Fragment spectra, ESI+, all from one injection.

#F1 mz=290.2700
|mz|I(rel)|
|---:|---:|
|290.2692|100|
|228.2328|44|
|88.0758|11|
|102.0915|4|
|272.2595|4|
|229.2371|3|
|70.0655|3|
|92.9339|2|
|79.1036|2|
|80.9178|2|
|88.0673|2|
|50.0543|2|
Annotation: Likely formula C16H35NO3 ([M+H]+, ion C16H36NO3+). (p = 0.79). Elutes at 4.2 min.
Assigned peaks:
- 290.2692 precursor
- 272.2595 C16H34NO2+ (loss of H2O)
- 228.2328 C14H30NO+ (loss of C2H6O2)
- 102.0915 C5H12NO+
- 88.0758 C4H10NO+
- 70.0655 C4H8N+
Chance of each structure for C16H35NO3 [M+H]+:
- N,N-bis(2-hydroxyethyl)dodecan-1-amine oxide, CCCCCCCCCCCC[N+]([O-])(CCO)CCO 0.23
- 2-[decyl-[2-(2-hydroxyethoxy)ethyl]amino]ethanol, CCCCCCCCCCN(CCO)CCOCCO 0.21
- 1-[bis(2-hydroxyethyl)amino]dodecan-2-ol, CCCCCCCCCCC(O)CN(CCO)CCO 0.05
- other 0.51

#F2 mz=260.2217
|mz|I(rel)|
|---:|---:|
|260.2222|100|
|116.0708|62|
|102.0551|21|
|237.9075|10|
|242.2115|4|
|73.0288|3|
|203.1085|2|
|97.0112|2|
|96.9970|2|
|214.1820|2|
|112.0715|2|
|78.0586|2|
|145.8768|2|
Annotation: Likely formula C14H29NO3 ([M+H]+, ion C14H30NO3+). (p = 0.87). Elutes at 4.3 min.
Assigned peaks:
- 260.2222 precursor
- 242.2115 C14H28NO2+ (loss of H2O)
- 116.0708 C5H10NO2+
- 102.0551 C4H8NO2+
- 73.0288 C3H5O2+

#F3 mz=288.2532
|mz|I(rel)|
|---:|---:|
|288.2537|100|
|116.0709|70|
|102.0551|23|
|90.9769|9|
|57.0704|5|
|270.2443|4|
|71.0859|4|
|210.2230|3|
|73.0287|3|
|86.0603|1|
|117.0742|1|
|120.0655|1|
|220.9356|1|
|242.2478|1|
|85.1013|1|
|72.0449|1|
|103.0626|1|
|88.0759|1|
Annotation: [M+H]+ of C16H33NO3; probably 2-(dodecylamino)-3-hydroxybutanoic acid, CCCCCCCCCCCCNC(C(=O)O)C(C)O or a near isomer. (p = 0.80). Elutes at 5.0 min.
Assigned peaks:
- 288.2537 precursor
- 270.2443 C16H32NO2+ (loss of H2O)
- 210.2230 C14H28N+ (loss of C2H6O3)
- 116.0709 C5H10NO2+
- 102.0551 C4H8NO2+
- 73.0287 C3H5O2+
- 71.0859 C5H11+
- 57.0704 C4H9+
Chance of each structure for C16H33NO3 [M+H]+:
- 2-(dodecylamino)-3-hydroxybutanoic acid, CCCCCCCCCCCCNC(C(=O)O)C(C)O 0.35
- 3-[2-hydroxydodecyl(methyl)amino]propanoic acid, CCCCCCCCCCC(O)CN(C)CCC(=O)O 0.06
- other 0.59

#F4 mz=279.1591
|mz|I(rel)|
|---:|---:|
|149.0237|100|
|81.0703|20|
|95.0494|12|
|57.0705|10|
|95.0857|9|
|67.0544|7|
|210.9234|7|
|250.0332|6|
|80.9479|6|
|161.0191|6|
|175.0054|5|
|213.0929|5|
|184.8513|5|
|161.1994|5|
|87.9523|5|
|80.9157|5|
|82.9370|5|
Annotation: Likely formula C16H22O4 ([M+H]+, ion C16H23O4+). (p = 0.81). Elutes at 6.6 min.
Assigned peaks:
- 149.0237 C8H5O3+
- 95.0857 C7H11+
- 95.0494 C6H7O+
- 81.0703 C6H9+
- 67.0544 C5H7+
- 57.0705 C4H9+
Chance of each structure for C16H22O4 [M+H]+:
- Dibutyl phthalate, CCCCOC(=O)c1ccccc1C(=O)OCCCC 0.23
- O=C1CCC2(CC1)OOC1(O2)C2CC3CC(C2)CC1C3 0.14
- Diisobutyl phthalate, CC(C)COC(=O)c1ccccc1C(=O)OCC(C)C 0.06
- other 0.57

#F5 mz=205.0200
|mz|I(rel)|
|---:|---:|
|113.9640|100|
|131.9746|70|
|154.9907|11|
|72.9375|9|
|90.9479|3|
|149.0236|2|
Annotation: Reads as inorganic or metal-containing ion. (p = 0.80). Elutes at 6.8 min.

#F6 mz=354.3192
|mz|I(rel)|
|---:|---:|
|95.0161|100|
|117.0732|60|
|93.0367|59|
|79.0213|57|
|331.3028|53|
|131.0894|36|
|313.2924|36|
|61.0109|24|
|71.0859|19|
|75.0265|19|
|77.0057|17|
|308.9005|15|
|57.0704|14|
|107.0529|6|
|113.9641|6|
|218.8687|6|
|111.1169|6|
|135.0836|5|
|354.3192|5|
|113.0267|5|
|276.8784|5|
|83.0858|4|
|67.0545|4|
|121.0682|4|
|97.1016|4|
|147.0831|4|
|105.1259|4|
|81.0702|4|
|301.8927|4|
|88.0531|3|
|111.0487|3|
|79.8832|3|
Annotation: No formula scored well. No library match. Elutes at 7.5 min.

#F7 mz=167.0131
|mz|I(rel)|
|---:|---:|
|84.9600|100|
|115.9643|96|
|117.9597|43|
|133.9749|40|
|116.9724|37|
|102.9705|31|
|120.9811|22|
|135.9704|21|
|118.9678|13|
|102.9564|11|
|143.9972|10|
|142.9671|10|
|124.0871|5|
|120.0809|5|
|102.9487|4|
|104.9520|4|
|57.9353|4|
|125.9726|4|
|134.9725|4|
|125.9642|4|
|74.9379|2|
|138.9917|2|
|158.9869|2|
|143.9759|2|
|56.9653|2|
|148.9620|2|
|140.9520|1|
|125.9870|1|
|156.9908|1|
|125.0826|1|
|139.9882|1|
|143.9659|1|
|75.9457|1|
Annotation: Reads as inorganic or metal-containing ion. (p = 0.80). Elutes at 7.7 min.

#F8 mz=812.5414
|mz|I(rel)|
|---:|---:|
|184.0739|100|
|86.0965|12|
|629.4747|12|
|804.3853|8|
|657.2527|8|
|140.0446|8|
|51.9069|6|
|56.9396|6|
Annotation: [M+H]+ of C44H78NO10P; a weak lead is CCCCCC=CCC1OC1CCCCCCCC(=O)OC(COC(=O)CCCCCCCCc1oc(CCC)c(C)c1C)COP(=O)([O-])OCC[N+](C)(C)C or something close to it. Class: Glycerophospholipids. (p = 0.50). Elutes at 8.2 min.
Assigned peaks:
- 629.4747 C32H70O9P+
- 184.0739 C5H15NO4P+
- 86.0965 C5H12N+

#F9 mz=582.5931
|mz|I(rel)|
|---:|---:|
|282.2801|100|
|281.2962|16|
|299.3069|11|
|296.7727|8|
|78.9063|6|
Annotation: Tentative composition C36H76N3O2+. (p = 0.51). Elutes at 10.8 min.
Assigned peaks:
- 299.3069 C18H39N2O+
- 282.2801 C18H36NO+
- 281.2962 C18H37N2+
Chance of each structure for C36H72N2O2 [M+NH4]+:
- N-[2-(hexadecanoylamino)ethyl]octadecanamide, CCCCCCCCCCCCCCCCCC(=O)NCCNC(=O)CCCCCCCCCCCCCCC 0.43
- other 0.57

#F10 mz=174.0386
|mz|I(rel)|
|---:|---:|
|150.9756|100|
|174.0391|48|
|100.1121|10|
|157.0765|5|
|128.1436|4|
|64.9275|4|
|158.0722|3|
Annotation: The ion is C5H5N5NaO+. This ion alone may not settle the call. Elutes at 11.8 min.

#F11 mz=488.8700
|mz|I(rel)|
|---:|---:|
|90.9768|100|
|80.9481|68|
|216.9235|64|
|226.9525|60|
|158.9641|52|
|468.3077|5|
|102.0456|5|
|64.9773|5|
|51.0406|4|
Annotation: Reads as inorganic or metal-containing ion. (p = 0.80). Elutes at 11.8 min.

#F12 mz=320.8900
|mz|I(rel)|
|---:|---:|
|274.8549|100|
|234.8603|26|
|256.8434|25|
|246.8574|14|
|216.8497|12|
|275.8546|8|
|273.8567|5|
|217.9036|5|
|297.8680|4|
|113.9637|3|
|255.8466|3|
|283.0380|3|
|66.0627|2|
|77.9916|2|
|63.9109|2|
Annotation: Reads as inorganic or metal-containing ion. (p = 0.80). Elutes at 11.9 min.

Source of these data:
Species: Mus musculus
Mass spectrometer: Q Exactive
Extract: methanol-water (1:1)
Method: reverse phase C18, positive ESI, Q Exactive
Study: ABX 3D Mouse Plates 1-16
MassIVE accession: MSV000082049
